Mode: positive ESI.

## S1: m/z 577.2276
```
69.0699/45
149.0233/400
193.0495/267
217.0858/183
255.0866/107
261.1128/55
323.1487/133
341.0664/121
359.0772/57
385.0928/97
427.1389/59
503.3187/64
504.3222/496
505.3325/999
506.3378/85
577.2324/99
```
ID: Tentative composition C29H37O12+. This scan alone may not settle the call. It comes off at 15.0 min.

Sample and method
Source given for the study: environmental samples
Acquired on: Q Exactive
Preparation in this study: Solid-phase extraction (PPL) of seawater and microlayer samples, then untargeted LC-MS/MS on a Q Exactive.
Material: filter
Extract: solid-phase extraction (PPL)
Setting: seaspray mesocosm
Project: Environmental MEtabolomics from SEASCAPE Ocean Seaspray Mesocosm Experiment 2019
